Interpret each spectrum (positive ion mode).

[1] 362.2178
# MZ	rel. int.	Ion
62.060	45	C2H8NO+
81.070	51	C6H9+
84.081	44	C5H10N+
102.091	999	C5H12NO+
123.117	192	C9H15+
204.087	48	C8H14NO5+
232.928	133
244.118	76	C11H18NO5+
250.939	70
262.128	109	C11H20NO6+
320.901	110
338.910	176
362.217	619	C17H32NO7+ (precursor)
Which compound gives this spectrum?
Likely formula C17H31NO7 ([M+H]+, ion C17H32NO7+). This scan alone may not settle the call. Retention 0.7 min.

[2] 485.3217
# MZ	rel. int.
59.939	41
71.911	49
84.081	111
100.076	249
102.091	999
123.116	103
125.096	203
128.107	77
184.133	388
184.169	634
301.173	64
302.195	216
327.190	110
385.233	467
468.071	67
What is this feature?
Ranked ion formulas (unconfirmed): C25H45N2O7+, score 0.50. If C25H45N2O7+: peaks explained: 385.233 C19H33N2O6+, 327.190 C16H27N2O5+, 302.195 C15H28NO5+, 184.169 C11H22NO+, 184.133 C10H18NO2+, 128.107 C7H14NO+, 125.096 C8H13O+, 123.116 C9H15+, 102.091 C5H12NO+, 100.076 C5H10NO+, 84.081 C5H10N+. Retention 2.8 min.

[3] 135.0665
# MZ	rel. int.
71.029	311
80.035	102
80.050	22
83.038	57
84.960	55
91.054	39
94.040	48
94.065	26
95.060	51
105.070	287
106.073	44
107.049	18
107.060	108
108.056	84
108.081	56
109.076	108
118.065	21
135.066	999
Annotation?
Likely formula C6H6N4 ([M+H]+, ion C6H7N4+). Retention 7.4 min.

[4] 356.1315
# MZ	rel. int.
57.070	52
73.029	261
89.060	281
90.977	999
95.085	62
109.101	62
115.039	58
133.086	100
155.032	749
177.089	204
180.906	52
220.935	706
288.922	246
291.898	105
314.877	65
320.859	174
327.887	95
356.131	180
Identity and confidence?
Low-mass fragments fit 115.039 C5H7O3+, 109.101 C8H13+, 95.085 C7H11+, 89.060 C4H9O2+, 73.029 C3H5O2+, 57.070 C4H9+. Possible markers: 89.060 (polyethylene glycol unit). Retention 4.5 min.

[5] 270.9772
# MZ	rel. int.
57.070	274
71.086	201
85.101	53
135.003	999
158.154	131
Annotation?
Low-mass fragments fit 57.070 C4H9+. Retention 7.7 min.

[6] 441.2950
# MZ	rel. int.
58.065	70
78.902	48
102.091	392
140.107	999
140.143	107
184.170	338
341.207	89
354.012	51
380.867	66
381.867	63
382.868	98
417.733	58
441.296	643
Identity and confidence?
Ranked ion formulas (unconfirmed): C23H41N2O6+, score 0.59. If C23H41N2O6+: fragments: 341.207 C17H29N2O5+, 184.170 C11H22NO+, 140.143 C9H18N+, 140.107 C8H14NO+, 102.091 C5H12NO+, 58.065 C3H8N+. Retention 3.0 min.

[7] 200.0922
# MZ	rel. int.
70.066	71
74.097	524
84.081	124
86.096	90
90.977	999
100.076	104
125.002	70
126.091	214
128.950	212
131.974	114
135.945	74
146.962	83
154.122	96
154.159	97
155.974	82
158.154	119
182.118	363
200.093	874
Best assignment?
Mass differences fit C2H2O3 to 126.091. Low-mass fragments fit 126.091 C7H12NO+, 100.076 C5H10NO+, 86.096 C5H12N+, 84.081 C5H10N+, 74.097 C4H12N+, 70.066 C4H8N+. Retention 7.7 min.

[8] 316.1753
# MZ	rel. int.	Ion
56.050	88
57.070	41	C4H9+
58.066	56
67.055	40	C5H7+
81.070	396	C6H9+
95.086	57	C7H11+
102.091	64
116.071	53
123.117	999	C9H15+
124.120	49
138.128	141
149.060	112	C9H9O2+
257.968	80
Best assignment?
Ion formula C15H26NO6+; adduct and structure open. This scan alone may not settle the call. Retention 4.4 min.

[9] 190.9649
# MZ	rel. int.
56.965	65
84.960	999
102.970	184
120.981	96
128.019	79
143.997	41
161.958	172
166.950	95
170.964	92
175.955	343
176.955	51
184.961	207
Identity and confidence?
Reads as inorganic or metal-containing ion. Retention 5.4 min.

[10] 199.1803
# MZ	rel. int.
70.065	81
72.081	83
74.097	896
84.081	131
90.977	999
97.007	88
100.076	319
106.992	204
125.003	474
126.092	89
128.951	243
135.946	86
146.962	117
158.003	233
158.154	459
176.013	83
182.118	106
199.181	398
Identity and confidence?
Ion formula C11H23N2O+; adduct and structure open. Retention 7.7 min.

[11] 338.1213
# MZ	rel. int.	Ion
59.050	76	C3H7O+
79.054	123	C6H7+
93.070	70	C7H9+
95.086	200	C7H11+
109.101	107	C8H13+
119.086	130	C9H11+
155.032	999	C5H8NaO4+
232.928	113
250.938	78
286.932	101
291.120	657
291.897	92
293.099	85	C13H18NaO6+
296.916	85
314.882	97
314.926	248
315.883	69
338.117	250	C14H21NNaO7+ (precursor)
Best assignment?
Tentative composition C14H21NNaO7+. Retention 4.5 min.

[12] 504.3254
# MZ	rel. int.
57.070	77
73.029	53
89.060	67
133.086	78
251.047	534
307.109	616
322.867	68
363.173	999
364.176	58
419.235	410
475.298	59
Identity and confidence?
Low-mass fragments fit 133.086 C6H13O3+, 89.060 C4H9O2+, 73.029 C3H5O2+, 57.070 C4H9+. Retention 7.0 min.

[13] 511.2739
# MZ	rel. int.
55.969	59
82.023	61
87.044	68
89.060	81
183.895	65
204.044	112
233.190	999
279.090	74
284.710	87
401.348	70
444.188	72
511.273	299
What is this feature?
Low-mass fragments fit 89.060 C4H9O2+, 87.044 C4H7O2+. Retention 6.5 min.

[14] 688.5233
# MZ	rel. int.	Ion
57.070	146	C4H9+
71.086	208	C5H11+
73.065	90	C4H9O+
85.101	79	C6H13+
87.045	76	C4H7O2+
89.060	999	C4H9O2+
117.091	77	C6H13O2+
133.086	493	C6H13O3+
163.133	58	C8H19O3+
177.112	79	C8H17O4+
290.812	65
297.174	66
328.005	66
501.288	62
504.183	66
522.073	69
591.912	74
Identity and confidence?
[M+NH4]+ of C34H70O12; a weak lead is CCCCCCCCCCCCOCCOCCOCCOCCOCCOCCOCCOCCOCCOCCOCCO or something close to it. Retention 6.9 min.
Ranked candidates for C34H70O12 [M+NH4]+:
  CCCCCCCCCCCCOCCOCCOCCOCCOCCOCCOCCOCCOCCOCCOCCO 56%
  something else 44%

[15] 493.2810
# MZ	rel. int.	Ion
73.892	45
84.081	51	C5H10N+
98.096	238	C6H12N+
100.076	90	C5H10NO+
112.112	72	C7H14N+
119.049	247	C8H7O+
120.057	107	C8H8O+•
129.138	89	C7H17N2+
155.118	362	C8H15N2O+
229.202	190	C11H25N4O+
251.070	271	C16H11O3+
265.086	605	C17H13O3+
335.173	53	C16H23N4O4+
429.847	56
464.257	78
493.282	999	C28H37N4O4+ (precursor)
What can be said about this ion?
[M+H]+ of C28H36N4O4; a weak lead is O=C1C2c3cc(ccc3OC2c2ccc(O)cc2)C2CC(O)=NCCCN1CCCCNCCCN2 or something close to it. Retention 2.9 min.
Ranked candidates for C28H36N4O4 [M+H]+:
  O=C1C2c3cc(ccc3OC2c2ccc(O)cc2)C2CC(O)=NCCCN1CCCCNCCCN2 35%
  O=C1CC2NCCCNCCCCN(CCCN1)C(=O)C=Cc1ccc(O)c(c1)Oc1ccc2cc1 12%
  O=C1CC2NCCCNCCCCN(CCCN1)C(=O)C1c3c(cccc32)OC1c1ccc(O)cc1 11%
  O=C1CC2NCCCCNCCCN(CCCN1)C(=O)C1c3cc2ccc3OC1c1ccc(O)cc1 6%
  something else 36%

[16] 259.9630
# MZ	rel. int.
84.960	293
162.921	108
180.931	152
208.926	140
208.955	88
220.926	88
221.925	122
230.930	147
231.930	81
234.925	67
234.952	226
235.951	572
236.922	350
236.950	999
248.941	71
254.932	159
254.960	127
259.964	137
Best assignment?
Reads as inorganic or metal-containing ion. Retention 4.2 min.

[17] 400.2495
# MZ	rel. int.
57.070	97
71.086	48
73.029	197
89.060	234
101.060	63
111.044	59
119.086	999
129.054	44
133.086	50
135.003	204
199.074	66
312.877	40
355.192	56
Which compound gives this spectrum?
Ranked ion formulas (unconfirmed): C24H34NO4+, score 0.19. Low-mass fragments fit 133.086 C6H13O3+, 119.086 C9H11+, 111.044 C6H7O2+, 101.060 C5H9O2+, 89.060 C4H9O2+, 73.029 C3H5O2+, 57.070 C4H9+. Possible markers: 89.060 (polyethylene glycol unit). Retention 6.5 min.

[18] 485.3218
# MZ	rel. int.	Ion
56.050	46	C3H6N+
57.070	51	C4H9+
81.070	52	C6H9+
84.081	48	C5H10N+
86.916	51
100.076	54	C5H10NO+
102.055	80	C4H8NO2+
102.092	67	C5H12NO+
123.117	66	C9H15+
130.123	70	C7H16NO+
138.128	832	C9H16N+
169.919	52
202.108	104	C9H16NO4+
339.227	60	C18H31N2O4+
385.233	286	C19H33N2O6+
485.322	999	C25H45N2O7+ (precursor)
What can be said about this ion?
Tentative composition C25H45N2O7+. Another ion of the same compound would help confirm this. Retention 4.1 min.

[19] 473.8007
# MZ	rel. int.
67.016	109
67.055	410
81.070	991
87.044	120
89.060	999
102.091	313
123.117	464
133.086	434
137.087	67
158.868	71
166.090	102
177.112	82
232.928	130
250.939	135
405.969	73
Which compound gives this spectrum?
Low-mass fragments fit 133.086 C6H13O3+, 123.117 C9H15+, 102.091 C5H12NO+, 89.060 C4H9O2+, 87.044 C4H7O2+, 81.070 C6H9+, 67.055 C5H7+. Possible markers: 133.086 (polyethylene glycol unit), 89.060 (polyethylene glycol unit). Retention 4.8 min.

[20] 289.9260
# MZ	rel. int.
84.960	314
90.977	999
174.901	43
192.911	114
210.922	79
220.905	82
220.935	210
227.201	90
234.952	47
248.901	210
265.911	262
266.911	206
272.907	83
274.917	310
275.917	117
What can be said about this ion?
Reads as inorganic or metal-containing ion. Retention 2.4 min.

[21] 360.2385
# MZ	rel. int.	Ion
73.029	180	C3H5O2+
76.076	115	C3H10NO+
81.070	104	C6H9+
84.081	115	C5H10N+
100.076	54	C5H10NO+
102.091	62	C5H12NO+
116.107	999	C6H14NO+
123.117	351	C9H15+
159.065	139	C7H11O4+
176.091	103	C7H14NO4+
216.123	590	C10H18NO4+
232.928	59
296.870	60
314.881	296
318.906	422
332.892	143
336.915	369
360.238	879	C18H34NO6+ (precursor)
Annotation?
Likely formula C18H33NO6 ([M+H]+, ion C18H34NO6+). Retention 2.2 min.

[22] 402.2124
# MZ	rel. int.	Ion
58.066	999	C3H8N+
81.070	60	C6H9+
84.081	50	C5H10N+
84.959	40
123.117	246	C9H15+
140.144	246	C9H18N+
145.050	57	C6H9O4+
232.929	241
250.940	78
314.883	63
362.868	42
365.868	55
378.870	41
402.213	859	C19H32NO8+ (precursor)
Which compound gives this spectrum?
Likely formula C19H31NO8 ([M+H]+, ion C19H32NO8+). Retention 2.7 min.
Ranked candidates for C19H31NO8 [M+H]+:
  CC1(C)CC(OC(=O)CCC(=O)OCCOC(=O)CCC(=O)O)CC(C)(C)N1 (in silico) 14%
  something else 86%

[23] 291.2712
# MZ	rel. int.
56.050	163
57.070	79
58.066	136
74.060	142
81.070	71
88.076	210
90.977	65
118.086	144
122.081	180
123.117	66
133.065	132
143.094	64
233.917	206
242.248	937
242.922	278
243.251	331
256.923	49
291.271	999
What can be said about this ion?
Low-mass fragments fit 88.076 C4H10NO+, 81.070 C6H9+, 74.060 C3H8NO+, 58.066 C3H8N+, 57.070 C4H9+, 56.050 C3H6N+. Retention 5.3 min.

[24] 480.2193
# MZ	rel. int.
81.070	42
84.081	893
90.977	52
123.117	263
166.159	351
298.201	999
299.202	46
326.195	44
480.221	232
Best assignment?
Ranked ion formulas (unconfirmed): C28H34NO4S+, score 0.71; C22H35NNaO9+, score 0.22. The first would be C28H33NO4S as [M+H]+. If C28H34NO4S+: assigned ions: 326.195 C21H28NS+, 298.201 C16H28NO4+, 166.159 C11H20N+, 123.117 C9H15+, 84.081 C5H10N+, 81.070 C6H9+. Retention 2.7 min.

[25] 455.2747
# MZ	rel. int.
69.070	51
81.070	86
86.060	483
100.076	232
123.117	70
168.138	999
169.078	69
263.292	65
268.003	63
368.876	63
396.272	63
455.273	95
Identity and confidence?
Tentative composition C26H40NaO5+. Another ion of the same compound would help confirm this. Some main peaks are unassigned, so the spectrum may be mixed. Retention 4.9 min.

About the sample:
Mass spectrometer: Q Exactive
Study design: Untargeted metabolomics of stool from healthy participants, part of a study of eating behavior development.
Run details: run type: blank; method: C18 RP-UHPLC, Q Exactive, positive mode
Dataset: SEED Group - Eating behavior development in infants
Keywords: Metabolomics
Repository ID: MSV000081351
